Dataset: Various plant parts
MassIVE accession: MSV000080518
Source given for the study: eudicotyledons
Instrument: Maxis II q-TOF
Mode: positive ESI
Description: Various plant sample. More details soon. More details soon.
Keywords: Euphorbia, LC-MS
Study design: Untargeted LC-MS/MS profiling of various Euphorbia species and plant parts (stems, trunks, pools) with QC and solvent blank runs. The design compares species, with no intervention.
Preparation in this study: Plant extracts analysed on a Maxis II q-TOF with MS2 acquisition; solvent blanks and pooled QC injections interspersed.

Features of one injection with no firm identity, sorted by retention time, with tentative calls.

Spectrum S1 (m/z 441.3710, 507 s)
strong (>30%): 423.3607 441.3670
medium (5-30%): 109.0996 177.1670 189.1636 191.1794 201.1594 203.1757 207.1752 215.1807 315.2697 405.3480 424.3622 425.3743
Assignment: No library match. Formula candidates: C30H49O2+ 0.81. Assuming C30H49O2+: assigned ions: 423.3607 C30H47O+, 191.1794 C14H23+, 189.1636 C14H21+. Precursor loses H2O to 423.3607.

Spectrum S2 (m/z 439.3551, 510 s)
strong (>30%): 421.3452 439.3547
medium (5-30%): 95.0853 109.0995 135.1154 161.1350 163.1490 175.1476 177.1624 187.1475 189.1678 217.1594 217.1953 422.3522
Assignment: Ion formula C30H47O2+; adduct and structure open.

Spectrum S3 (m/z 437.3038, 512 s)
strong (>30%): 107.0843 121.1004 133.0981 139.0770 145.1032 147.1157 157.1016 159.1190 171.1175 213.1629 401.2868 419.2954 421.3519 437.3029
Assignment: Ion formula probably C27H42NaO3+. Another ion of the same compound would help confirm this.

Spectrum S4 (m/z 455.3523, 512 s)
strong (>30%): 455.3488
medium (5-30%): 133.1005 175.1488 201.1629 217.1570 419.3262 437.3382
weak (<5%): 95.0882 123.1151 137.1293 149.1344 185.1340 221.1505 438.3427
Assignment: C30H47O3+; most likely C30H46O3 as [M+H]+. No structure assigned.

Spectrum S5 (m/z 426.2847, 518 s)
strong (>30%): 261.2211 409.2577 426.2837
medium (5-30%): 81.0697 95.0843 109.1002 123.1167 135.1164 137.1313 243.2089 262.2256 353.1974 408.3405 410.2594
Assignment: Ion formula probably C23H40NO6+. Confidence 0.79.
Peak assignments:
- 81.0697: C6H9+
- 95.0843: C7H11+
- 109.1002: C8H13+
- 137.1313: C10H17+
- 243.2089: C18H27+
- 261.2211: C18H29O+
- 409.2577: C23H37O6+ loss of NH3
- 426.2837: C23H40NO6+ precursor

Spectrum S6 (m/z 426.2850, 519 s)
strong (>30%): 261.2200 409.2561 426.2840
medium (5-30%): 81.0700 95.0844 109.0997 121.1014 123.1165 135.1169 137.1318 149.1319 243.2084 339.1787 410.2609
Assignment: Ion formula probably C23H40NO6+. Confidence 0.79.
Peak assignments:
- 81.0700: C6H9+
- 95.0844: C7H11+
- 137.1318: C10H17+
- 261.2200: C18H29O+
- 339.1787: C18H27O6+ loss of C5H13N
- 409.2561: C23H37O6+ loss of NH3
- 426.2840: C23H40NO6+ precursor

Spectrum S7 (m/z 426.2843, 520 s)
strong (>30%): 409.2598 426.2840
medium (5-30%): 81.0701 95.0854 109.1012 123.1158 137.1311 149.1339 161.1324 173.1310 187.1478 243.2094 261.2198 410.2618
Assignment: Ion formula probably C23H40NO6+.

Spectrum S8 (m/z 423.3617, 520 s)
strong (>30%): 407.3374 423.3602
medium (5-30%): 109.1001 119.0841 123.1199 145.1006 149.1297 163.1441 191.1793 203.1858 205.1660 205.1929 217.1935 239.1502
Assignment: Ion formula probably C30H47O+.

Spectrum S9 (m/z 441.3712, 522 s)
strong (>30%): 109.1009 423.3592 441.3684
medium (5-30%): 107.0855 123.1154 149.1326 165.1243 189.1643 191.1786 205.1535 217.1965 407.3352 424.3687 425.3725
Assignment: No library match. Formula candidates: C30H49O2+ 0.96. Assuming C30H49O2+: fragments: 423.3592 C30H47O+, 191.1786 C14H23+, 109.1009 C8H13+, 107.0855 C8H11+. Precursor loses H2O to 423.3592.

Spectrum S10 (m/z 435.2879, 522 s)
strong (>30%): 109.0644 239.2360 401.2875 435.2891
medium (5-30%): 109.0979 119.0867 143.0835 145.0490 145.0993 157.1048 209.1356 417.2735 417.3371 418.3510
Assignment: Ion formula probably C29H39O3+.

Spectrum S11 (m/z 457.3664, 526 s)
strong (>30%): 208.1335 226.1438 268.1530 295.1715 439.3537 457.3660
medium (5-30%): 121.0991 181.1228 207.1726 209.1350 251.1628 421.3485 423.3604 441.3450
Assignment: Ion formula C30H49O3+; adduct and structure open. Much of the strong signal is not assigned to this ion.

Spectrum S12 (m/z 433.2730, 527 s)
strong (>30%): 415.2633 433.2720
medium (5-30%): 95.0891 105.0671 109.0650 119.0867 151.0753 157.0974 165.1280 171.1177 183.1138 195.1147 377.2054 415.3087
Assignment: Ion formula probably C29H37O3+.

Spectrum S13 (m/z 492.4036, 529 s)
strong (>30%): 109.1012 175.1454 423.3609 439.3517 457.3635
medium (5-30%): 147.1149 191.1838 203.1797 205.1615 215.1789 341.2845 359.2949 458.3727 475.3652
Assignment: Ion formula probably C30H54NO4+. A better scan would help confirm this.

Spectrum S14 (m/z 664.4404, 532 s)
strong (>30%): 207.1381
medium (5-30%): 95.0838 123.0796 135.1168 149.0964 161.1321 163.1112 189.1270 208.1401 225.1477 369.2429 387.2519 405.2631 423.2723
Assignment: C37H62NO9+; most likely C37H58O9 as [M+NH4]+. No structure assigned. Confidence 0.85.
Peak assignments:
- 123.0796: C8H11O+
- 149.0964: C10H13O+
- 163.1112: C11H15O+
- 189.1270: C13H17O+
- 207.1381: C13H19O2+
- 225.1477: C13H21O3+
- 387.2519: C24H35O4+
- 405.2631: C24H37O5+
- 423.2723: C24H39O6+

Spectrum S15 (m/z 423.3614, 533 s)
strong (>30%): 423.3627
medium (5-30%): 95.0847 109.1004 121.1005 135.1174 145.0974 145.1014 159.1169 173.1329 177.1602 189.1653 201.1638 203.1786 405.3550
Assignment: Ion formula C30H47O+; adduct and structure open.

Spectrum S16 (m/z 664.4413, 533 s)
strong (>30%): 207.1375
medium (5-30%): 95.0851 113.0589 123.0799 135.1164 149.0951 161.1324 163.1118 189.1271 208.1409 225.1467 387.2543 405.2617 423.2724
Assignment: C37H62NO9+; most likely C37H58O9 as [M+NH4]+. No structure assigned. Confidence 0.85.
Peak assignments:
- 95.0851: C7H11+
- 113.0589: C6H9O2+
- 123.0799: C8H11O+
- 149.0951: C10H13O+
- 163.1118: C11H15O+
- 189.1271: C13H17O+
- 207.1375: C13H19O2+
- 225.1467: C13H21O3+
- 405.2617: C24H37O5+
- 423.2724: C24H39O6+

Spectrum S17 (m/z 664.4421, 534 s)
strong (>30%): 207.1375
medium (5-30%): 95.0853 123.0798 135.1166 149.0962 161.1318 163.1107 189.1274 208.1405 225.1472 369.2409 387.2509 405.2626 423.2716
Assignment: C37H62NO9+; most likely C37H58O9 as [M+NH4]+. No structure assigned. Confidence 0.85.
Peak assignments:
- 95.0853: C7H11+
- 123.0798: C8H11O+
- 149.0962: C10H13O+
- 163.1107: C11H15O+
- 189.1274: C13H17O+
- 207.1375: C13H19O2+
- 225.1472: C13H21O3+
- 369.2409: C24H33O3+
- 387.2509: C24H35O4+
- 405.2626: C24H37O5+
- 423.2716: C24H39O6+

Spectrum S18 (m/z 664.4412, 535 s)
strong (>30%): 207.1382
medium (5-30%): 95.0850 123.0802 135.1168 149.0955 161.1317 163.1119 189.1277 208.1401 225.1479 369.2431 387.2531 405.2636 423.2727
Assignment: C37H62NO9+; most likely C37H58O9 as [M+NH4]+. No structure assigned. Confidence 0.85.
Peak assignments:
- 95.0850: C7H11+
- 123.0802: C8H11O+
- 149.0955: C10H13O+
- 163.1119: C11H15O+
- 189.1277: C13H17O+
- 207.1382: C13H19O2+
- 225.1479: C13H21O3+
- 387.2531: C24H35O4+
- 405.2636: C24H37O5+
- 423.2727: C24H39O6+

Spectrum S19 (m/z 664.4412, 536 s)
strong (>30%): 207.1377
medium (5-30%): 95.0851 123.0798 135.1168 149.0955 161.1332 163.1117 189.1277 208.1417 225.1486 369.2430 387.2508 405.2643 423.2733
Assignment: C37H62NO9+; most likely C37H58O9 as [M+NH4]+. No structure assigned. Confidence 0.85.
Peak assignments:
- 95.0851: C7H11+
- 123.0798: C8H11O+
- 149.0955: C10H13O+
- 163.1117: C11H15O+
- 189.1277: C13H17O+
- 207.1377: C13H19O2+
- 225.1486: C13H21O3+
- 387.2508: C24H35O4+
- 423.2733: C24H39O6+

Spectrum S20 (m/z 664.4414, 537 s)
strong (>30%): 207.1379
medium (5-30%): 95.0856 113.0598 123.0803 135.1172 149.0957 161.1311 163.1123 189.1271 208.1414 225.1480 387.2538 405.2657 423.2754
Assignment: C37H62NO9+; most likely C37H58O9 as [M+NH4]+. No structure assigned. Confidence 0.85.
Peak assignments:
- 95.0856: C7H11+
- 113.0598: C6H9O2+
- 123.0803: C8H11O+
- 149.0957: C10H13O+
- 189.1271: C13H17O+
- 207.1379: C13H19O2+
- 225.1480: C13H21O3+

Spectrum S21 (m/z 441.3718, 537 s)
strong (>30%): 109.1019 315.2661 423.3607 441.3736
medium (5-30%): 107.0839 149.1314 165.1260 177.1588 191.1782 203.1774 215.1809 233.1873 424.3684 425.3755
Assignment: C30H49O2+; most likely C30H48O2 as [M+H]+. No structure assigned. Confidence 0.78.
Peak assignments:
- 165.1260: C11H17O+
- 191.1782: C14H23+
- 315.2661: C22H35O+
- 423.3607: C30H47O+ loss of H2O
- 424.3684: C30H48O+•
- 441.3736: C30H49O2+ precursor

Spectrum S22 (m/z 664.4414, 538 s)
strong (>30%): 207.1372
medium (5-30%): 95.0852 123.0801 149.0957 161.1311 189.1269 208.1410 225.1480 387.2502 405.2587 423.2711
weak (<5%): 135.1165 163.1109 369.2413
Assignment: C37H62NO9+; most likely C37H58O9 as [M+NH4]+. No structure assigned. Confidence 0.85.
Peak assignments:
- 95.0852: C7H11+
- 123.0801: C8H11O+
- 149.0957: C10H13O+
- 163.1109: C11H15O+
- 189.1269: C13H17O+
- 207.1372: C13H19O2+
- 225.1480: C13H21O3+
- 369.2413: C24H33O3+
- 387.2502: C24H35O4+
- 423.2711: C24H39O6+

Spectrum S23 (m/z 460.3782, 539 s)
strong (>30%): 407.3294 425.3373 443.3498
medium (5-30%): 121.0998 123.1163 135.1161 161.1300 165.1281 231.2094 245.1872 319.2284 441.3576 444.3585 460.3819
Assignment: Ion formula probably C29H50NO3+. Another ion of the same compound would help confirm this. Confidence 0.55.
Peak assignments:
- 231.2094: C17H27+
- 407.3294: C29H43O+ loss of 2 H2O + NH3
- 441.3576: C29H47NO2+•
- 443.3498: C29H47O3+ loss of NH3
- 444.3585: C29H48O3+•
- 460.3819: C29H50NO3+ precursor

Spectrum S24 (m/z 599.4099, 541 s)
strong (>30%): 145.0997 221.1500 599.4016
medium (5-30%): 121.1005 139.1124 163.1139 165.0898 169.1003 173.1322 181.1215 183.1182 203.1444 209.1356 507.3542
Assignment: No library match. No confident formula. Low-mass fragments fit 169.1003 C13H13+.

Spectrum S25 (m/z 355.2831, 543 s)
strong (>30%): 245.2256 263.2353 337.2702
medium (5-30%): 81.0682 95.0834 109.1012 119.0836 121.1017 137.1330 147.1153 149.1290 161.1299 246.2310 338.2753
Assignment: Ion formula probably C21H39O4+. Another ion of the same compound would help confirm this. Confidence 0.87.
Peak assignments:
- 109.1012: C8H13+
- 137.1330: C10H17+
- 245.2256: C18H29+
- 263.2353: C18H31O+ loss of C3H8O3

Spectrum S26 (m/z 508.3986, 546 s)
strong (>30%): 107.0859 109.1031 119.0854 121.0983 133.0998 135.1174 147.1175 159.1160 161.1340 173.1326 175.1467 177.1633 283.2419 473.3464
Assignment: Ion formula C30H54NO5+; adduct and structure open.

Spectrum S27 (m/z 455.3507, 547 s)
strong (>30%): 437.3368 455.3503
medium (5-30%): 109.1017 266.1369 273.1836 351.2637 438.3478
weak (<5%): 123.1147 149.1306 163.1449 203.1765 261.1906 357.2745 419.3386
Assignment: Ion formula C30H47O3+; adduct and structure open.

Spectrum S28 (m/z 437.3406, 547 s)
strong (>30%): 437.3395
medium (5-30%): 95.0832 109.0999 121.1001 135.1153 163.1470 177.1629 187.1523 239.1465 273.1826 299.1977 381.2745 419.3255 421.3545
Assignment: Ion formula probably C30H45O2+.

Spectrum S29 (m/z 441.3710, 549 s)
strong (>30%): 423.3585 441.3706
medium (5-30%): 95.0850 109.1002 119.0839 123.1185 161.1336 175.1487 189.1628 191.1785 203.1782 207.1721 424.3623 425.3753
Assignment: Ion formula C30H49O2+; adduct and structure open.
